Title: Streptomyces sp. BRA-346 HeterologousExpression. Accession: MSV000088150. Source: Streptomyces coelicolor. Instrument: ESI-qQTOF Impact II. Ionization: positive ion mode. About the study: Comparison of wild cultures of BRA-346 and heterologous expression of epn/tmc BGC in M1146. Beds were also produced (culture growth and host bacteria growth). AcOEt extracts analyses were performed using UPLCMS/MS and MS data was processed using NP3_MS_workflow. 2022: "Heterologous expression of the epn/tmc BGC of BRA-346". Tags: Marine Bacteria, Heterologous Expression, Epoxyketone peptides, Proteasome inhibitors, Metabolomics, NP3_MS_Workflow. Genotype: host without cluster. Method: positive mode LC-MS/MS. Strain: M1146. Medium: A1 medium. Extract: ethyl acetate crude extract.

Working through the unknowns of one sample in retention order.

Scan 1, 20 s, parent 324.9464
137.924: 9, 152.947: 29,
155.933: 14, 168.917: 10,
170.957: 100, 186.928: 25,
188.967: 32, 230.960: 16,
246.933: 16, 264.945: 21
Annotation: Likely inorganic or metal-containing ion.

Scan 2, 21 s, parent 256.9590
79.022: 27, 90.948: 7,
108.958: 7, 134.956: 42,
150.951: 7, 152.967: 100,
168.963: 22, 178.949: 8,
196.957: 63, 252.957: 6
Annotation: Likely inorganic or metal-containing ion.

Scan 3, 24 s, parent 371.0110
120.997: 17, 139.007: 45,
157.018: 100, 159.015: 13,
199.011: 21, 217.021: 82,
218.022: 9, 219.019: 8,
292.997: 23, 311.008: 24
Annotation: Ranked ion formulas (unconfirmed): C12H11N4O6S2+ 0.47. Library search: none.

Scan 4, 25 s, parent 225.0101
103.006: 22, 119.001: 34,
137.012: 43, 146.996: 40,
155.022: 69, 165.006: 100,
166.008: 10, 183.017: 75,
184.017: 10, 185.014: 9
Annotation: Likely formula C7H10N2O2S ([M+K]+, ion C7H10KN2O2S+).
Peaks: 119.001 C4H4KN2+ | 137.012 C4H6KN2O+ (loss of C3H4OS) | 146.996 C5H4KN2O+ (loss of C2H6OS) | 155.022 C4H8KN2O2+ (loss of C3H2S) | 165.006 C5H6KN2O2+ (loss of C2H4S)

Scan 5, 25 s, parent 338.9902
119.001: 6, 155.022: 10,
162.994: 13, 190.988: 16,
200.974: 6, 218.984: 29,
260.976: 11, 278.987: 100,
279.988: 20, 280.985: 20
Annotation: Likely inorganic or metal-containing ion.

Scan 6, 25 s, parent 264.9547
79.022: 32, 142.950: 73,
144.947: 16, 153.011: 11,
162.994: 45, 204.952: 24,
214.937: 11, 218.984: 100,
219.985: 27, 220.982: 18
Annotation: Likely inorganic or metal-containing ion.

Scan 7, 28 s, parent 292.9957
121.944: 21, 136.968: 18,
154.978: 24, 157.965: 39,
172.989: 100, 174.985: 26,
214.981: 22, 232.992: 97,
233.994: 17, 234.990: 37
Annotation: Likely inorganic or metal-containing ion.

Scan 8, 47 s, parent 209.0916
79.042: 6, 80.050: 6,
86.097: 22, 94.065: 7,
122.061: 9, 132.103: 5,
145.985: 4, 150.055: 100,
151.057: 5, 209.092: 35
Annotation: Likely formula C10H12N2O3 ([M+H]+, ion C10H13N2O3+).
Peaks: 80.050 C5H6N+ | 94.065 C6H8N+ | 122.061 C7H8NO+ (loss of C3H5NO2) | 150.055 C8H8NO2+ (loss of C2H5NO) | 209.092 C10H13N2O3+ precursor
